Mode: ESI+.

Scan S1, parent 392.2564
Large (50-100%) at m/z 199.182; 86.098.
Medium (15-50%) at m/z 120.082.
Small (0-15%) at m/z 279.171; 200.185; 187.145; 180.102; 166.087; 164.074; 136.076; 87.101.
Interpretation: The ion is C21H34N3O4+. Class: Polypeptides. Estimated probability 1.00. RT = 4.2 min

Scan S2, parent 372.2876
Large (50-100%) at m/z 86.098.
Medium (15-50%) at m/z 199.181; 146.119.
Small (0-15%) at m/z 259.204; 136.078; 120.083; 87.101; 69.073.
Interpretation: The ion is C19H38N3O4+. A better scan would help confirm this. RT = 4.6 min

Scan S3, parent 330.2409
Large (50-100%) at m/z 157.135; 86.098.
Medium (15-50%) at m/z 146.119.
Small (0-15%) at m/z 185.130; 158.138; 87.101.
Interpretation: Likely formula C16H31N3O4 ([M+H]+, ion C16H32N3O4+). Class: Polypeptides. Estimated probability 0.99. RT = 4.0 min

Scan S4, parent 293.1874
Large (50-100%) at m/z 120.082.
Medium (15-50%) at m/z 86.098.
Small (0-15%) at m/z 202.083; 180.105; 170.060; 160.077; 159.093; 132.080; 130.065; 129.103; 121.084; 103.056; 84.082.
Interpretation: Likely formula C16H24N2O3 ([M+H]+, ion C16H25N2O3+). Estimated probability 0.80. RT = 4.1 min.
Candidates for C16H24N2O3 [M+H]+, with the chance of each: COC(=O)C(Cc1ccccc1)NC(=O)C(N)CC(C)C, p=0.06; 2-(7-aminoheptanoylamino)-3-phenylpropanoic acid, NCCCCCCC(=O)NC(Cc1ccccc1)C(=O)O, p=0.04; COC(=O)C(CC(C)C)NC(=O)C(N)Cc1ccccc1, p=0.04; something else, p=0.86

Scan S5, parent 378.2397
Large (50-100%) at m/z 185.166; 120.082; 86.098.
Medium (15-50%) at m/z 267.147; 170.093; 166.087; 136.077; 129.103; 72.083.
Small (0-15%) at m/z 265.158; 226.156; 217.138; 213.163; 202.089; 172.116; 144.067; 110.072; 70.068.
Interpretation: The ion is C20H32N3O4+. Class: Polypeptides. Estimated probability 1.00. RT = 3.9 min

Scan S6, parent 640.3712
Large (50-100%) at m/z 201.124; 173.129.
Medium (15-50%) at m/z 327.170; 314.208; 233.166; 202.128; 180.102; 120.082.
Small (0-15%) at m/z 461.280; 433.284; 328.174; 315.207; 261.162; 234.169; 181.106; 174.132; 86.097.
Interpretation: By mass alone: 86.097 C5H12N+. RT = 5.1 min

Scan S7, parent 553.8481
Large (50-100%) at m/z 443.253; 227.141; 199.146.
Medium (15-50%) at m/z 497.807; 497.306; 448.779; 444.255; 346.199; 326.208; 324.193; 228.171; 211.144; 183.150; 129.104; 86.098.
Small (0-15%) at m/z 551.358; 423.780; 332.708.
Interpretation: No annotation. RT = 3.8 min

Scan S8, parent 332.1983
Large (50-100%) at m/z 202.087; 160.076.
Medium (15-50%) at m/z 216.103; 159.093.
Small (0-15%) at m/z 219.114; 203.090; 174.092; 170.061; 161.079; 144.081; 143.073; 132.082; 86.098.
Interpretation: [M+H]+ of C18H25N3O3; a weak lead is COC(=O)C(Cc1c[nH]c2ccccc12)NC(=O)C(N)CC(C)C or something close to it. Class: Carboxylic acids and derivatives. Estimated probability 0.57. RT = 4.3 min.
Candidates for C18H25N3O3 [M+H]+, with the chance of each: COC(=O)C(Cc1c[nH]c2ccccc12)NC(=O)C(N)CC(C)C, p=0.57; CCC(C)C(N)C(=O)NC(Cc1c[nH]c2ccccc12)C(=O)OC, p=0.18; something else, p=0.25

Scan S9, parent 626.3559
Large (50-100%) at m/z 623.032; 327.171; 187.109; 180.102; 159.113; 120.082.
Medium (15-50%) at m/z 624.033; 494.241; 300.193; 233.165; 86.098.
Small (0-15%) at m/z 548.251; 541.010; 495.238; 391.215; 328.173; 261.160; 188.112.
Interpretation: Tentative composition C32H52NO11+. A better scan would help confirm this. Some main peaks are unassigned, so the spectrum may be mixed. RT = 5.1 min

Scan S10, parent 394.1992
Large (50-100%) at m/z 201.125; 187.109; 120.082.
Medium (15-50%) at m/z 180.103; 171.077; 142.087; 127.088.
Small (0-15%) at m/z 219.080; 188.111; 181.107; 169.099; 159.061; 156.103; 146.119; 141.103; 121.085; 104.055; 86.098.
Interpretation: Tentative composition C19H28N3O6+. Estimated probability 0.65. RT = 3.9 min.
Candidates for C19H27N3O6 [M+H]+, with the chance of each: COC(=O)C(Cc1ccccc1)NC(=O)C(NC(=O)C(N)CC(=O)O)C(C)C, p=0.15; Asp-Leu-Phe, CC(C)CC(NC(=O)C(N)CC(=O)O)C(=O)NC(Cc1ccccc1)C(=O)O, p=0.06; Asp-Ile-Phe, CCC(C)C(NC(=O)C(N)CC(=O)O)C(=O)NC(Cc1ccccc1)C(=O)O, p=0.04; something else, p=0.75

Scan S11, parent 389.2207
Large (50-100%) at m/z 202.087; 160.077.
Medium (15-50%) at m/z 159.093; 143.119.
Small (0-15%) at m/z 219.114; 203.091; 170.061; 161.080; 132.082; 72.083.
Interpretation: By mass alone: 143.119 C7H15N2O+, 132.082 C9H10N+. RT = 4.1 min

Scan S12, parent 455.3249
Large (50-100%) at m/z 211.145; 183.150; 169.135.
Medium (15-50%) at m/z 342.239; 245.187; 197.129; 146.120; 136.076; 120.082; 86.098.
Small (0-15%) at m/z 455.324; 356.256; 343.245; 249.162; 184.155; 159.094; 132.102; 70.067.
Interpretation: Likely formula C23H42N4O5 ([M+H]+, ion C23H43N4O5+). Estimated probability 0.78. RT = 4.5 min

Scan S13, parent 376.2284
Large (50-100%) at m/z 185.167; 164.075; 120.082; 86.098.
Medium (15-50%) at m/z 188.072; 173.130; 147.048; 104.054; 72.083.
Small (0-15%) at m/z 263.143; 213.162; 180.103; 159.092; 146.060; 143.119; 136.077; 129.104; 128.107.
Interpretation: Likely formula C17H33N3O4S ([M+H]+, ion C17H34N3O4S+). Estimated probability 0.78. RT = 3.9 min

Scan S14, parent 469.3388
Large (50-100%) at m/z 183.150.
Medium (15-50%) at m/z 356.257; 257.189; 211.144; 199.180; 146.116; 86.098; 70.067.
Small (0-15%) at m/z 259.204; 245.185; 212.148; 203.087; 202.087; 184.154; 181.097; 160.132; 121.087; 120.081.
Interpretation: Tentative composition C24H45N4O5+. Estimated probability 0.61. RT = 4.7 min.
Candidates for C24H44N4O5 [M+H]+, with the chance of each: CCC(C)C(NC(=O)C(CC(C)C)NC(=O)C1CCCN1)C(=O)NC(CC(C)C)C(=O)OC, p=0.19; something else, p=0.81

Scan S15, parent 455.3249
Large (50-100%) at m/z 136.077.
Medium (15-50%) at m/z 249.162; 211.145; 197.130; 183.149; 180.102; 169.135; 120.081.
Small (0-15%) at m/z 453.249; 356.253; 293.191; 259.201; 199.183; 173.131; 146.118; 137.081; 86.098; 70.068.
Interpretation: Likely formula C23H42N4O5 ([M+H]+, ion C23H43N4O5+). A better scan would help confirm this. Estimated probability 0.76. RT = 4.6 min

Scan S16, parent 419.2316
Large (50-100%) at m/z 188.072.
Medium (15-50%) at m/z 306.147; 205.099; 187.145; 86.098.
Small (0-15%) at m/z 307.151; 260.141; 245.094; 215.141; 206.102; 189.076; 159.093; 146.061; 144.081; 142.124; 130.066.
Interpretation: [M+H]+ of C21H30N4O5; a weak lead is CCC(C)C(N)C(=O)NC(C(=O)NC(Cc1c[nH]c2ccccc12)C(=O)O)C(C)O or something close to it. Class: Polypeptides. Estimated probability 0.52. RT = 3.8 min.
Candidates for C21H30N4O5 [M+H]+, with the chance of each: CCC(C)C(N)C(=O)NC(C(=O)NC(Cc1c[nH]c2ccccc12)C(=O)O)C(C)O, p=0.33; CCC(C)C(NC(=O)C(N)C(C)O)C(=O)NC(Cc1c[nH]c2ccccc12)C(=O)O, p=0.03; something else, p=0.64

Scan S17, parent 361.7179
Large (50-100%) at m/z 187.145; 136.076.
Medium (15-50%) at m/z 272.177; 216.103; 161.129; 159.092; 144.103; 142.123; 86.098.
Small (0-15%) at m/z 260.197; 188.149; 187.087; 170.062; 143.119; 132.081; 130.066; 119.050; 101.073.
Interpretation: By mass alone: 159.092 C10H11N2+, 144.103 C7H14NO2+, 143.119 C7H15N2O+. Commonly read as 159.092 (tryptophan immonium), though other structures fit. RT = 4.0 min

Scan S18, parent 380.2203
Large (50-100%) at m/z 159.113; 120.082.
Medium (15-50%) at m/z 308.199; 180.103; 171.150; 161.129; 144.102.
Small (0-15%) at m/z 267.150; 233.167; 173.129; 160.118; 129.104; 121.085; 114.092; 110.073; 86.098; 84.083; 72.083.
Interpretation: Likely formula C19H29N3O5 ([M+H]+, ion C19H30N3O5+). A better scan would help confirm this. Estimated probability 0.84. RT = 4.2 min.
Candidates for C19H29N3O5 [M+H]+, with the chance of each: COC(=O)C(CC(C)C)NC(=O)C(Cc1ccccc1)NC(=O)C(N)CO (in silico), p=0.11; CCC(C)C(NC(=O)C(Cc1ccccc1)NC(=O)C(N)CO)C(=O)OC (in silico), p=0.07; something else, p=0.82

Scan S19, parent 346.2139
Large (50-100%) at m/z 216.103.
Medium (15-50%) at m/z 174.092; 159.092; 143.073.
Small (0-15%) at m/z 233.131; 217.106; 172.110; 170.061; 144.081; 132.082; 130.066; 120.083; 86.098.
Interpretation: [M+H]+ of C19H27N3O3; a weak lead is CCOC(=O)C(Cc1c[nH]c2ccccc12)NC(=O)C(N)CC(C)C or something close to it. Class: Carboxylic acids and derivatives. Estimated probability 0.64. RT = 4.6 min.
Candidates for C19H27N3O3 [M+H]+, with the chance of each: CCOC(=O)C(Cc1c[nH]c2ccccc12)NC(=O)C(N)CC(C)C, p=0.64; CCOC(=O)C(Cc1c[nH]c2ccccc12)NC(=O)C(N)C(C)CC (in silico), p=0.04; something else, p=0.32

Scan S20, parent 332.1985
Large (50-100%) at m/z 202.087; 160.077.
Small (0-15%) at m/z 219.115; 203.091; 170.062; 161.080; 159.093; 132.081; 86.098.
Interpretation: [M+H]+ of C18H25N3O3; a weak lead is COC(=O)C(Cc1c[nH]c2ccccc12)NC(=O)C(N)CC(C)C or something close to it. Class: Carboxylic acids and derivatives. Estimated probability 0.59. RT = 4.2 min.
Candidates for C18H25N3O3 [M+H]+, with the chance of each: COC(=O)C(Cc1c[nH]c2ccccc12)NC(=O)C(N)CC(C)C, p=0.59; CCC(C)C(N)C(=O)NC(Cc1c[nH]c2ccccc12)C(=O)OC, p=0.18; something else, p=0.23

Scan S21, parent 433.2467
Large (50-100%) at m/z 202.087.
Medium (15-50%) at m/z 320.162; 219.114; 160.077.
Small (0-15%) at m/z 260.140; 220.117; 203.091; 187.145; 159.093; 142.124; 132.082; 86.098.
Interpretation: By mass alone: 142.124 C8H16NO+, 132.082 C9H10N+. RT = 4.3 min

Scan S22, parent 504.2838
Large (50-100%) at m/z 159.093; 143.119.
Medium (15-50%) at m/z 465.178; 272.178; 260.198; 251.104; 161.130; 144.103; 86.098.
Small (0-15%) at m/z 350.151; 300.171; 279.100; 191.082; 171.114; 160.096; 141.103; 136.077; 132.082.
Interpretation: Tentative composition C25H38N5O6+. Estimated probability 0.50. RT = 4.4 min

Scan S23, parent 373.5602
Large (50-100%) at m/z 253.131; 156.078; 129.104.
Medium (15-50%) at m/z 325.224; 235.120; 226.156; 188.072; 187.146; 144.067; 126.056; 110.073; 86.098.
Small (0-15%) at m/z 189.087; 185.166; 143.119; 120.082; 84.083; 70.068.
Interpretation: By mass alone: 144.067 C6H10NO3+, 143.119 C7H15N2O+, 126.056 C6H8NO2+. RT = 3.8 min

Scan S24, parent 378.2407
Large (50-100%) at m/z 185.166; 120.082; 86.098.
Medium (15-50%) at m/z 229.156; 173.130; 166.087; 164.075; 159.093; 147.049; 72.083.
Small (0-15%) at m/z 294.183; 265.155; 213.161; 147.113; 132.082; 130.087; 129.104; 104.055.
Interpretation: [M+H]+ of C20H31N3O4; a weak lead is Val-Phe-Ile, CCC(C)C(NC(=O)C(Cc1ccccc1)NC(=O)C(N)C(C)C)C(=O)O or something close to it. RT = 4.0 min

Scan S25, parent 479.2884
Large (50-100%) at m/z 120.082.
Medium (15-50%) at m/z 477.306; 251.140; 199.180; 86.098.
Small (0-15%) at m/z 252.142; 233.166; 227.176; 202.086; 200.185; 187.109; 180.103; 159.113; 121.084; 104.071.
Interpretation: Tentative composition C24H39N4O6+. Estimated probability 0.58. RT = 4.5 min

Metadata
Source given for the study: food metagenome
Mass spectrometer: maXis
Food category: food_source_plant
Material: Kiwi_fruit_raw
Method: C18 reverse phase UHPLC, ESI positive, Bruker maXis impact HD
Extract: ethanol-water (19:1)
Setting: solid material, frozen
Dataset: GFOP - Food - Beverage - Data set 1
